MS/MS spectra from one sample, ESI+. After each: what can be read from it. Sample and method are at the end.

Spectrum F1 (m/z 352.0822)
ions = [(118.0648,7,"C8H8N+"),(130.0648,7,"C9H8N+"),(151.0723,5),(178.0416,8,"C10H9ClN+ loss of C3H11ClN2O4"),(190.0862,9,"C11H12NO2+ loss of C2H8Cl2N2O2"),(226.9821,7),(245.0240,11,"C10H11Cl2N2O+ loss of C3H9NO3"),(257.0237,23,"C11H11Cl2N2O+ loss of C2H9NO3"),(269.0254,6),(287.0345,88,"C12H13Cl2N2O2+ loss of CH7NO2"),(288.0367,6),(299.0343,100,"C13H13Cl2N2O2+ loss of 2 H2O + NH3"),(300.0377,9),(317.0446,10,"C13H15Cl2N2O3+ loss of H2O + NH3")]
Annotation: Tentatively CC(=O)Nc1ccc(C(O)C(CO)NC(=O)C(Cl)Cl)cc1 (C13H16Cl2N2O4, [M+NH4]+). Likely class: Benzene and substituted derivatives. RT = 97 s.
Possible structures for C13H16Cl2N2O4 [M+NH4]+ (probability): CC(=O)Nc1ccc(C(O)C(CO)NC(=O)C(Cl)Cl)cc1: 0.67; CC(=O)Nc1cccc(C(O)C(CO)NC(=O)C(Cl)Cl)c1 (in silico): 0.03; none of these: 0.30

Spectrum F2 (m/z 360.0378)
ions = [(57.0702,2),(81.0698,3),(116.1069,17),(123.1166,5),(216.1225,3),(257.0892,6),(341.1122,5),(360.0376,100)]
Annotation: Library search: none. Formula: undetermined. Low-mass fragments fit 123.1166 C9H15+, 116.1069 C6H14NO+, 81.0698 C6H9+, 57.0702 C4H9+. RT = 97 s

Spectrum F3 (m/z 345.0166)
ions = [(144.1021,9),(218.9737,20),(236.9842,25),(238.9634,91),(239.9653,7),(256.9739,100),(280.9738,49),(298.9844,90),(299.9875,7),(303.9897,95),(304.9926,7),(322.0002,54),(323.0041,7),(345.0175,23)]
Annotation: Likely inorganic or metal-containing ion. RT = 98 s

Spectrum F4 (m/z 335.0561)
ions = [(118.0649,16,"C8H8N+"),(178.0414,17,"C10H9ClN+ loss of C3H8ClNO4"),(245.0241,16,"C10H11Cl2N2O+ loss of C3H6O3"),(257.0242,30,"C11H11Cl2N2O+ loss of C2H6O3"),(257.0806,14,"C12H16ClNO3+•"),(270.0420,84),(271.0450,16),(287.0344,100,"C12H13Cl2N2O2+ loss of CH4O2"),(288.0533,97),(289.0555,18),(293.0579,92,"C12H17Cl2NO3+•"),(294.0617,21),(299.0344,94,"C13H13Cl2N2O2+ loss of 2 H2O"),(311.0683,25)]
Annotation: Ion C13H17Cl2N2O4+, likely [M+H]+ of C13H16Cl2N2O4; structure open. RT = 98 s.
Possible structures for C13H16Cl2N2O4 [M+H]+ (probability): CC(=O)Nc1ccc(C(O)C(CO)NC(=O)C(Cl)Cl)cc1: 0.50; none of these: 0.50

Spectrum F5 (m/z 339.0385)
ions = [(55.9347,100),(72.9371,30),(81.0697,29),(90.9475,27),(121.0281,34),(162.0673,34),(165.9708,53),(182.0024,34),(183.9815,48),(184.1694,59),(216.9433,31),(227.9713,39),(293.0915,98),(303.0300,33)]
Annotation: Likely metal adduct ion. RT = 98 s

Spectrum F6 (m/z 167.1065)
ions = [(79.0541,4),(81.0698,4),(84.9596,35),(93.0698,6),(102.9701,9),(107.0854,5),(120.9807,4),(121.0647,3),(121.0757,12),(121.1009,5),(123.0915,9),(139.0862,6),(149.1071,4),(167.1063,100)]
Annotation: The ion is C10H15O2+. RT = 99 s

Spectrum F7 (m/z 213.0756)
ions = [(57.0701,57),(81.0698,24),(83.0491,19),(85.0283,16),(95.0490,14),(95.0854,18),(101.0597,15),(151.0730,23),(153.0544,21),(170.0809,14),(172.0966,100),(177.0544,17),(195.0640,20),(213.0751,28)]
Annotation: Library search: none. Formula: undetermined. Neutral losses: H2O to 195.0640, 2 H2O to 177.0544, C2H4O2 to 153.0544. Low-mass fragments fit 153.0544 C8H9O3+, 101.0597 C5H9O2+, 95.0854 C7H11+, 95.0490 C6H7O+, 85.0283 C4H5O2+, 83.0491 C5H7O+, 81.0698 C6H9+, 57.0701 C4H9+. RT = 101 s

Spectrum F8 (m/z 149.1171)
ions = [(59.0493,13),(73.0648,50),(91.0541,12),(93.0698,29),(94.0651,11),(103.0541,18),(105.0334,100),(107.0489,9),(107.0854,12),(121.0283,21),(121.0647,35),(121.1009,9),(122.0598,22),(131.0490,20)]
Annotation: Ion C7H17O3+, likely [M+H]+ of C7H16O3; structure open. RT = 102 s

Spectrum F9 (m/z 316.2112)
ions = [(62.0602,5,"C2H8NO+"),(81.0698,5,"C6H9+"),(84.0807,3),(102.0912,100,"C5H12NO+"),(115.0388,4,"C5H7O3+"),(123.1166,24,"C9H15+ loss of C7H15NO5"),(128.1068,4),(176.0917,3),(216.1227,11,"C10H18NO4+ loss of C6H12O"),(257.0238,4),(287.0344,8),(299.0343,7),(316.2111,57,"C16H30NO5+ precursor")]
Annotation: Ion C16H30NO5+, likely [M+H]+ of C16H29NO5; structure open. RT = 102 s.
Possible structures for C16H29NO5 [M+H]+ (probability): COC(=O)CCC(=O)OCCN1C(C)(C)CC(O)CC1(C)C: 0.11; CC1(C)CC(OC(=O)CCCC(=O)O)CC(C)(C)N1CCO (in silico): 0.03; COC(=O)CCC(=O)OC1CC(C)(C)N(CCO)C(C)(C)C1 (in silico): 0.03; none of these: 0.83

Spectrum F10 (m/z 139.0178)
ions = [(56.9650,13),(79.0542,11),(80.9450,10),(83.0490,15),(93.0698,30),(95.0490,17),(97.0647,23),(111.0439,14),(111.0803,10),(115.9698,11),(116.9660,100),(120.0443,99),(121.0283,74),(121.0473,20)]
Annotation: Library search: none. Formula: undetermined. RT = 102 s

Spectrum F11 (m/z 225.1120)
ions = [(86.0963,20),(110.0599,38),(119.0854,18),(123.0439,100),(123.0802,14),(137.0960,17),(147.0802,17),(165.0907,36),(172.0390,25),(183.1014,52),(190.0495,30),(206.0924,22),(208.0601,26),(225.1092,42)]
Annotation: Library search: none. Formula: undetermined. Neutral losses: C2H2O to 183.1014, C2H4O2 to 165.0907. Low-mass fragments fit 137.0960 C9H13O+, 123.0802 C8H11O+, 123.0439 C7H7O2+, 119.0854 C9H11+, 86.0963 C5H12N+. Commonly read as 86.0963 (leucine or isoleucine immonium), though other structures fit. RT = 103 s

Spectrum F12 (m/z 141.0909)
ions = [(67.0543,36,"C5H7+ loss of C3H6O2"),(71.0491,32,"C4H7O+ loss of C4H6O"),(81.0334,38,"C5H5O+ loss of C3H8O"),(81.0699,45,"C6H9+ loss of C2H4O2"),(95.0491,52,"C6H7O+ loss of C2H6O"),(95.0854,100,"C7H11+ loss of CH2O2"),(97.0648,36,"C6H9O+ loss of C2H4O"),(113.9635,47),(117.9660,31),(118.9624,25),(123.0439,27),(123.0803,27,"C8H11O+ loss of H2O"),(131.9740,31),(141.0906,31,"C8H13O2+ precursor")]
Annotation: Ion C8H13O2+, likely [M+H]+ of C8H12O2; structure open. RT = 103 s

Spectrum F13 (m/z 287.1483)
ions = [(69.0335,7,"C4H5O+"),(113.0595,100,"C6H9O2+ loss of C8H14O4"),(114.0629,4),(118.0650,26),(134.0837,4),(144.0808,4),(165.0545,7),(177.1020,5),(191.0370,4),(227.0127,6),(228.0653,10),(245.0239,16),(269.0232,7),(270.0756,22)]
Annotation: Tentatively C=C(C)C(=O)OCCOCCOCCOC(=O)C(=C)C (C14H22O6, [M+H]+). RT = 104 s.
Possible structures for C14H22O6 [M+H]+ (probability): C=C(C)C(=O)OCCOCCOCCOC(=O)C(=C)C: 0.61; none of these: 0.39

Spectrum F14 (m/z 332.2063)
ions = [(57.0701,31,"C4H9+"),(81.0697,27,"C6H9+"),(95.0489,39,"C6H7O+"),(95.0854,42,"C7H11+"),(109.1011,59,"C8H13+"),(113.0597,39,"C6H9O2+"),(123.0438,40,"C7H7O2+"),(141.0545,29,"C7H9O3+ loss of C9H21NO3"),(149.0596,100,"C9H9O2+ loss of C7H21NO4"),(187.1446,26),(268.0490,37),(269.0113,96),(286.0592,55),(291.0642,38)]
Annotation: Ion C16H30NO6+, likely [M+NH4]+ of C16H26O6; structure open. This scan alone may not settle the call. RT = 105 s

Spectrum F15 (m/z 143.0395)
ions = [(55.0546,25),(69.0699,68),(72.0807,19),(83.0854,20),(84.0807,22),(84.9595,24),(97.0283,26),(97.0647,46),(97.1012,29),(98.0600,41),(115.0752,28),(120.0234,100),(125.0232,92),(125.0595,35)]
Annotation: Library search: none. Formula: undetermined. Low-mass fragments fit 98.0600 C5H8NO+, 97.0647 C6H9O+, 69.0699 C5H9+. RT = 105 s

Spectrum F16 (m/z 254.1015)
ions = [(81.0698,12,"C6H9+ loss of C6H7NO5"),(95.0854,11,"C7H11+ loss of C5H5NO5"),(97.0647,21,"C6H9O+ loss of C6H7NO4"),(123.0440,11,"C7H7O2+ loss of C5H9NO3"),(123.0802,11,"C8H11O+ loss of C4H5NO4"),(172.0754,8,"C11H10NO+ loss of CH6O4"),(183.1011,11,"C10H15O3+ loss of C2HNO2"),(190.0859,36,"C11H12NO2+ loss of CH2O2 + H2O"),(193.0493,9,"C10H9O4+ loss of C2H7NO"),(213.0755,14,"C10H13O5+ loss of C2H3N"),(218.0808,100,"C12H12NO3+ loss of 2 H2O"),(235.0959,51),(236.0982,14),(254.1009,19,"C12H16NO5+ precursor")]
Annotation: Ion formula probably C12H16NO5+. RT = 105 s

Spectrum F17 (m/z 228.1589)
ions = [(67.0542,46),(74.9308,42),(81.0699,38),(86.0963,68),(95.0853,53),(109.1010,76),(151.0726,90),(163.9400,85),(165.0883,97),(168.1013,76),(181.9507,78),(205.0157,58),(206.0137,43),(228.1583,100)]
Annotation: Ion formula probably C12H22NO3+. RT = 106 s

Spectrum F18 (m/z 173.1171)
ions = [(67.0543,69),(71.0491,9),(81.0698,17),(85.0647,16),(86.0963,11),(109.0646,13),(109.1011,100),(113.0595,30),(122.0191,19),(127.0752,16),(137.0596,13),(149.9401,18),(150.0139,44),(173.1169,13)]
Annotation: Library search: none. Formula: undetermined. Neutral losses: C2H6O to 127.0752, CH2O2 + H2O to 109.1011. Low-mass fragments fit 127.0752 C7H11O2+, 113.0595 C6H9O2+, 109.1011 C8H13+, 85.0647 C5H9O+, 81.0698 C6H9+, 71.0491 C4H7O+, 67.0543 C5H7+. RT = 108 s

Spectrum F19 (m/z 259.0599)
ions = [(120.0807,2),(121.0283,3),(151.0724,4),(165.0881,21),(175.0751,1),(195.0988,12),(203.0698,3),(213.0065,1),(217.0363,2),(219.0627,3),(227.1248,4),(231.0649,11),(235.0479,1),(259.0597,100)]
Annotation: The ion is C14H11O5+. This scan alone may not settle the call. RT = 108 s

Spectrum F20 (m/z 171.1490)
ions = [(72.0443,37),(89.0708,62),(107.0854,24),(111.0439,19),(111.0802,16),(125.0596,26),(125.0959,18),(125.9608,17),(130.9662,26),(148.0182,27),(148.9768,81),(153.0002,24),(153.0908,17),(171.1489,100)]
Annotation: Ion formula probably C9H19N2O+. RT = 109 s

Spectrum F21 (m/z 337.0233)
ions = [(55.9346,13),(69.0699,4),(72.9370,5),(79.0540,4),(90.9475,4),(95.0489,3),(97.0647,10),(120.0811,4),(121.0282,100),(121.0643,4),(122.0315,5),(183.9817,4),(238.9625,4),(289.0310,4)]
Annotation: Reads as iron adduct ion (FeC13H15NO6+). This scan alone may not settle the call. RT = 109 s

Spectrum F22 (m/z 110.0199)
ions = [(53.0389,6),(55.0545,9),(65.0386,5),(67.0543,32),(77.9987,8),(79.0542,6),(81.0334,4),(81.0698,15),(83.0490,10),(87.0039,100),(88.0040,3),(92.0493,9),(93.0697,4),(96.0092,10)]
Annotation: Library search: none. Formula: undetermined. RT = 111 s

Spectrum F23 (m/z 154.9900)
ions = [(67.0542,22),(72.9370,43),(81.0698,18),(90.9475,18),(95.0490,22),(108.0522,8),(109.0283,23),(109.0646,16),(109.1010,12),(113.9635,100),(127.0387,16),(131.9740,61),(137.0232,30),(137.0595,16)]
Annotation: Reads as iron adduct ion (FeC4H7N2O+). RT = 112 s

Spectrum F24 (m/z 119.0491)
ions = [(65.0386,8,"C5H5+ loss of C3H2O"),(91.0541,100,"C7H7+ loss of CO"),(92.0494,26),(92.0574,5),(95.0490,3),(119.0490,58,"C8H7O+ precursor")]
Annotation: The ion is C8H7O+. RT = 115 s.
Possible structures for C8H8O2 [M+H-H2O]+ (probability): Phenylacetic acid, O=C(O)Cc1ccccc1: 0.30; none of these: 0.70

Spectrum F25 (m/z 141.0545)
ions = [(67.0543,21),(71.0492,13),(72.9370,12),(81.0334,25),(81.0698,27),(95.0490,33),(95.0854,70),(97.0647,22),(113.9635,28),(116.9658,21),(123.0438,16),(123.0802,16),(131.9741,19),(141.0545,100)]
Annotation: Ion formula probably C7H9O3+. RT = 116 s

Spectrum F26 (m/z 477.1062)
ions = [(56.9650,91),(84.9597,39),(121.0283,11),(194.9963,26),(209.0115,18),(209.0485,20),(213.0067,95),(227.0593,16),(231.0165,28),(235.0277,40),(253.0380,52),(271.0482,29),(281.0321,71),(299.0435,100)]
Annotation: Likely metal adduct ion. RT = 116 s

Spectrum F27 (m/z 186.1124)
ions = [(57.0701,100,"C4H9+ loss of C5H7NO3"),(81.0698,29,"C6H9+ loss of C3H7NO3"),(85.0283,55,"C4H5O2+ loss of C5H11NO"),(85.0647,15,"C5H9O+ loss of C4H7NO2"),(93.0698,17,"C7H9+ loss of C2H7NO3"),(95.0854,22,"C7H11+ loss of C2H5NO3"),(102.0549,87,"C4H8NO2+ loss of C5H8O"),(102.0912,94,"C5H12NO+ loss of C4H4O2"),(121.1010,19),(123.0803,32,"C8H11O+ loss of CH5NO2"),(139.0752,28,"C8H11O2+ loss of CH5NO"),(141.0909,22,"C8H13O2+ loss of CH3NO"),(167.0702,15),(167.1067,17)]
Annotation: Ion C9H16NO3+, likely [M+H]+ of C9H15NO3; structure open. RT = 117 s.
Possible structures for C9H15NO3 [M+H]+ (probability): CC(=O)CC(=O)NC(=O)CC(C)C (in silico): 0.07; 2-methyl-N-(3-oxobutanoyl)butanamide, CCC(C)C(=O)NC(=O)CC(C)=O: 0.06; N-(3-oxobutanoyl)pentanamide, CCCCC(=O)NC(=O)CC(C)=O: 0.04; none of these: 0.83

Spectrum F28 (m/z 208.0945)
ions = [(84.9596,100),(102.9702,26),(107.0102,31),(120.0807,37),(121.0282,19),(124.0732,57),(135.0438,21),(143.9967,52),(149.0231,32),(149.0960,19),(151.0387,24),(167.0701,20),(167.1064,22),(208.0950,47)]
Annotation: The ion is C9H15NNaO3+. This ion alone may not settle the call. RT = 117 s

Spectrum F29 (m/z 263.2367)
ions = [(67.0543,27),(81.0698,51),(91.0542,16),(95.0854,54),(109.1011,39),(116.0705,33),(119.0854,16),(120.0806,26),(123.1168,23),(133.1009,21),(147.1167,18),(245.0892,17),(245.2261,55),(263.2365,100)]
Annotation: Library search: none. Formula: undetermined. Neutral losses: H2O to 245.2261. Low-mass fragments fit 147.1167 C11H15+, 133.1009 C10H13+, 123.1168 C9H15+, 119.0854 C9H11+, 109.1011 C8H13+, 95.0854 C7H11+, 91.0542 C7H7+, 81.0698 C6H9+, 67.0543 C5H7+. Commonly read as 91.0542 (benzyl or tropylium), though other structures fit. RT = 117 s

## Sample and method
Organism or sample type: Alternaria
Instrument: Q Exactive
Method: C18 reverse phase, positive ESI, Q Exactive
Extract: ethyl acetate
Material: fungal culture extract
Time: 3 weeks
Title: Chemical and Genetic Fungal Diversity
